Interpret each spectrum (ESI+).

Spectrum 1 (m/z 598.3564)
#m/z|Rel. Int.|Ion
116.071|31|C5H10NO2+
129.103|30|C6H13N2O+
143.118|20|C7H15N2O+
155.085|20|
157.098|31|C7H13N2O2+
214.120|21|C9H16N3O3+
225.158|46|
271.140|72|
324.230|20|C17H30N3O3+
327.202|23|C14H31O8+
342.215|40|
356.230|58|
370.207|27|C11H28N7O7+
381.249|22|
384.223|65|
438.269|20|C16H36N7O7+
455.297|100|
483.293|58|C22H39N6O6+
Call: Ion C27H48N7O8+, likely [M+H]+ of C27H47N7O8; structure open. Eluted at 202 s.

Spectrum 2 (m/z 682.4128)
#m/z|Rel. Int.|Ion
72.082|8|
86.098|8|
155.083|54|C7H11N2O2+
173.093|9|C7H13N2O3+
185.166|10|C10H21N2O+
189.087|13|C7H13N2O4+
213.160|14|C11H21N2O2+
217.119|100|C9H17N2O4+
226.156|32|C11H20N3O2+
227.159|7|
254.151|82|C12H20N3O3+
255.154|12|
353.219|9|
367.234|17|
438.305|9|C17H40N7O6+
466.303|31|
470.262|49|C21H36N5O7+
471.263|17|
Call: Tentative composition C32H56N7O9+. Eluted at 204 s.

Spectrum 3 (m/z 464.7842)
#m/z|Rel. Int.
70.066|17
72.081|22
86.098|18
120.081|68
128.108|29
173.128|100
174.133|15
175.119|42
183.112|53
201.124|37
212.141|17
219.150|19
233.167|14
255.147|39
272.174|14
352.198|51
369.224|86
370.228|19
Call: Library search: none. No formula scored well. By mass alone: 128.108 C7H14NO+, 120.081 C8H10N+, 72.081 C4H10N+. Possible markers: 120.081 (phenylalanine immonium). Eluted at 205 s.

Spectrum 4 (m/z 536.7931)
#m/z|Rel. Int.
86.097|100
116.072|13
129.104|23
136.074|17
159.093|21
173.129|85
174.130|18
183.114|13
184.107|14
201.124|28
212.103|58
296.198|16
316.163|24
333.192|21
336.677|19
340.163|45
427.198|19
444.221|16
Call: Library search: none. No formula scored well. By mass alone: 116.072 C5H10NO2+, 86.097 C5H12N+. Possible markers: 86.097 (leucine or isoleucine immonium). Eluted at 207 s.

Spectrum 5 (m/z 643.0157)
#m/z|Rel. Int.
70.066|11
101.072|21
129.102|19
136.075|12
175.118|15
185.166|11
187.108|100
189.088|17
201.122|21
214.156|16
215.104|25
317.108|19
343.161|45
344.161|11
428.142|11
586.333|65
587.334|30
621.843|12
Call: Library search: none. No formula scored well. By mass alone: 101.072 C4H9N2O+. Eluted at 209 s.

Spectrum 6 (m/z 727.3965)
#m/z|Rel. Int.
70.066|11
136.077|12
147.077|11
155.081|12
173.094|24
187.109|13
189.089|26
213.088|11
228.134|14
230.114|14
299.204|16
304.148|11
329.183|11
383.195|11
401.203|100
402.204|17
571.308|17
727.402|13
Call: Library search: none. No formula scored well. By mass alone: 147.077 C5H11N2O3+, 136.077 C8H10NO+. Eluted at 212 s.

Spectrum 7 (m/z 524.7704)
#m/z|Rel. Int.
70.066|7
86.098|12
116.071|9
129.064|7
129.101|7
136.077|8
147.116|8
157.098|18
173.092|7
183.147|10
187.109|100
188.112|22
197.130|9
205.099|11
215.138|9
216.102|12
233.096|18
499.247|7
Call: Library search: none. No formula scored well. By mass alone: 116.071 C5H10NO2+. Eluted at 215 s.

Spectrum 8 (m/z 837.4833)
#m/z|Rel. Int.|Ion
155.081|23|C7H11N2O2+
173.093|24|C7H13N2O3+
189.087|17|C7H13N2O4+
212.102|14|
230.113|12|C7H14N6O3+•
268.164|10|C9H18N9O+
283.177|25|
311.172|39|
325.183|8|C10H25N6O6+
396.260|17|
414.235|99|
415.241|25|
424.257|30|
425.263|7|
527.318|14|
578.330|9|
691.411|14|C28H55N10O10+
837.482|100|C38H65N10O11+ (precursor)
Call: [M+H]+ of C38H64N10O11; a weak lead is CC(C)C(N)C(=O)N1CCCC1C(=O)NCC(=O)NC(C(=O)NCC(=O)NC(C(=O)N1CCCC1C(=O)NCC(=O)NC(C(=O)NCC(=O)O)C(C)C)C(C)C)C(C)C or something close to it. Class: Polypeptides. A better scan would help confirm this. Eluted at 221 s.
Chance of each structure for C38H64N10O11 [M+H]+: CC(C)C(N)C(=O)N1CCCC1C(=O)NCC(=O)NC(C(=O)NCC(=O)NC(C(=O)N1CCCC1C(=O)NCC(=O)NC(C(=O)NCC(=O)O)C(C)C)C(C)C)C(C)C (0.33) | something else (0.67)

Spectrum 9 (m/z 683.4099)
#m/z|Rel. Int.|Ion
70.065|10|C4H8N+
86.097|10|C5H12N+
143.118|9|C7H15N2O+
147.079|8|
155.083|24|C7H11N2O2+
171.113|8|C8H15N2O2+
173.093|13|C7H13N2O3+
189.089|7|C8H9N6+
214.116|8|
230.118|9|C14H16NO2+
240.171|10|C12H22N3O2+
268.168|19|C13H22N3O3+
270.179|7|C8H24N5O5+
325.187|17|
414.234|100|
415.243|21|
424.256|10|
537.342|11|
Call: Ion C31H55N8O9+, likely [M+H]+ of C31H54N8O9; structure open. Class: Polypeptides. Eluted at 222 s.

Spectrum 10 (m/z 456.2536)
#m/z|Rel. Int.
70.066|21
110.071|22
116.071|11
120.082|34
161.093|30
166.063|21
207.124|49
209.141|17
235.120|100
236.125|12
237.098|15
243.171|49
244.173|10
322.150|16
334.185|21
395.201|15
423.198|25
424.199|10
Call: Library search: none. No formula scored well. By mass alone: 161.093 C6H13N2O3+, 120.082 C8H10N+, 116.071 C5H10NO2+, 70.066 C4H8N+. Possible markers: 120.082 (phenylalanine immonium), 70.066 (proline immonium). Eluted at 236 s.

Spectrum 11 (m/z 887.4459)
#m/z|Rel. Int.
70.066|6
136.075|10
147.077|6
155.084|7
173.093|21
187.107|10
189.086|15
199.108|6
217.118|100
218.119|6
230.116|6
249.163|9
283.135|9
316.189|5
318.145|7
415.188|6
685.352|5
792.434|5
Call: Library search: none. No formula scored well. By mass alone: 147.077 C5H11N2O3+, 70.066 C4H8N+. Eluted at 243 s.

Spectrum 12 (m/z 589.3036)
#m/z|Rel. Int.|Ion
110.072|1|
180.104|2|
343.166|100|C19H23N2O4+
344.171|25|
345.167|4|
394.221|2|
465.223|1|
466.235|13|C26H32N3O5+
467.242|8|
468.247|2|
493.718|1|
558.016|3|
589.300|3|C33H41N4O6+ (precursor)
Call: [M+H]+ of C33H40N4O6; best candidate, uncertain: C=CC1=C(C)C(CC2=NC(=Cc3[nH]c(CC4NC(=O)C(C)=C4CC)c(C)c3CCC(=O)O)C(CCC(=O)O)=C2C)NC1=O. Class: Tetrapyrroles and derivatives. Eluted at 250 s.
Chance of each structure for C33H40N4O6 [M+H]+: C=CC1=C(C)C(CC2=NC(=Cc3[nH]c(CC4NC(=O)C(C)=C4CC)c(C)c3CCC(=O)O)C(CCC(=O)O)=C2C)NC1=O (0.55) | something else (0.45)

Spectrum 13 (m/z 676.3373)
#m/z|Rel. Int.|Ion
183.150|5|
208.065|10|C7H14NO4S+
225.163|5|
227.143|10|C16H19O+
253.158|6|C18H21O+
317.229|9|C24H29+
335.238|70|C24H31O+
336.242|19|
353.250|11|C24H33O2+
378.175|9|
429.273|9|
460.251|54|
461.256|30|
478.263|100|
479.269|30|
496.272|14|C29H38NO6+
497.281|6|C23H45O9S+
514.281|11|C29H40NO7+
Call: Ion C32H54NO12S+, likely [M+H]+ of C32H53NO12S; structure open. Class: Steroids and steroid derivatives. Eluted at 256 s.

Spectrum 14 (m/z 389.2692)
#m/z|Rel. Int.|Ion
145.101|22|
157.102|14|C12H13+
159.117|30|C12H15+
173.134|14|C13H17+
185.134|17|C14H17+
199.149|20|C15H19+
211.148|23|C16H19+
225.165|15|C17H21+
227.143|30|C16H19O+
229.159|16|C16H21O+
245.154|17|C16H21O2+
317.227|18|C24H29+
335.237|46|C24H31O+
336.241|15|
353.248|100|C24H33O2+
354.251|19|
371.258|52|C24H35O3+
389.269|16|C24H37O4+ (precursor)
Call: [M+H-H2O]+ of C24H38O5; best candidate, uncertain: 7-Ketodeoxycholic acid, CC(CCC(=O)O)C1CCC2C3C(=O)CC4CC(O)CCC4(C)C3CC(O)C12C. Class: Steroids and steroid derivatives. Eluted at 286 s.
Chance of each structure: 7-Ketodeoxycholic acid, CC(CCC(=O)O)C1CCC2C3C(=O)CC4CC(O)CCC4(C)C3CC(O)C12C as [M+H-H2O]+ (0.68) | CC(CCC(=O)O)C1CCC2C3=CCC4CC(O)CCC4(C)C3=CC(O)C21C as [M+H]+ (0.04) | something else (0.28)

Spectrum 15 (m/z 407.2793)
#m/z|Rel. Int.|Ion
145.101|27|C11H13+
147.118|28|C11H15+
159.117|36|C12H15+
171.118|26|C13H15+
185.133|29|C14H17+
195.116|24|
197.133|37|C15H17+
211.149|36|C16H19+
227.142|25|
243.138|25|
305.227|68|C23H29+
323.238|40|C23H31O+
333.222|27|
335.238|43|C24H31O+
351.234|100|
353.250|69|C24H33O2+
369.242|58|
371.259|44|C24H35O3+
Call: Ion formula C24H39O5+; adduct and structure open. Eluted at 286 s.

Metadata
Sample origin: Acinonyx jubatus
Mass spectrometer: maXis
Preparation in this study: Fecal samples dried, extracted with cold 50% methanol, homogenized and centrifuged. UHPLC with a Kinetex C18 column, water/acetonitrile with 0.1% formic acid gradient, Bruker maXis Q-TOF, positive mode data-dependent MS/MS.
Material: feces
Treatment: diet transition phase 2
Method: C18 UHPLC, maXis Q-TOF, positive mode
Extract: 50% methanol
Project: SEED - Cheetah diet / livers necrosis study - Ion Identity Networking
